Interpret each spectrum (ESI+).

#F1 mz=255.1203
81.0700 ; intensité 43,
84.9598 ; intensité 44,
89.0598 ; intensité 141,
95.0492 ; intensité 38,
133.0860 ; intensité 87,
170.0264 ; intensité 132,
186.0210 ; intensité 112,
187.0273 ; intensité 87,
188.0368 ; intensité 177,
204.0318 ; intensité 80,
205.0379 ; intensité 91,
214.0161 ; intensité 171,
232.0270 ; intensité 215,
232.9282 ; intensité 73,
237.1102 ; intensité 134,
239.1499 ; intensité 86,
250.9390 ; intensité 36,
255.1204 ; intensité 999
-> Ion formula probably C11H20NaO5+. A better scan would help confirm this. RT = 64 s

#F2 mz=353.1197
81.0704 ; intensité 14 [C6H9+],
94.9241 ; intensité 15,
97.0280 ; intensité 16 [C5H5O2+],
114.0915 ; intensité 66,
166.1615 ; intensité 16,
177.1684 ; intensité 16,
181.0835 ; intensité 24 [C8H14NaO3+],
185.0430 ; intensité 17 [C6H10NaO5+],
198.0429 ; intensité 22,
216.0545 ; intensité 174,
234.0641 ; intensité 22,
237.0964 ; intensité 17 [C9H17O7+],
324.3952 ; intensité 17,
353.1210 ; intensité 999 [C15H22NaO8+ precursor]
-> Tentatively COc1cc(CCO)ccc1OC1OC(CO)C(O)C(O)C1O or a related isomer (C15H22O8, [M+Na]+). Another ion of the same compound would help confirm this. RT = 64 s

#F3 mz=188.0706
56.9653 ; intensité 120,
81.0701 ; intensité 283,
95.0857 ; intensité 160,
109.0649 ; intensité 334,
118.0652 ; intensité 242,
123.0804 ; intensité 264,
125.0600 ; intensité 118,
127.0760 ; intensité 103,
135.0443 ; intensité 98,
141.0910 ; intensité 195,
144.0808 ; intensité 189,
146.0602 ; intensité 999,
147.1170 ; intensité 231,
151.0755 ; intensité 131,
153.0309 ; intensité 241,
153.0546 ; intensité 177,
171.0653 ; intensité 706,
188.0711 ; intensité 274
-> Ion formula probably C11H10NO2+. RT = 65 s

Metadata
Organism: Homo sapiens
Acquired on: Q Exactive
Study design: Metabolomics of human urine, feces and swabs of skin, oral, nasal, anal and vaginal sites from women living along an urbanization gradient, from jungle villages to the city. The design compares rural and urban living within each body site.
This injection: method: C18 positive ESI, Q Exactive; material: arm skin; extract: ethanol-water (9:1); clinical group: healthy
Title: Amerindians UrbanizationGradient
MassIVE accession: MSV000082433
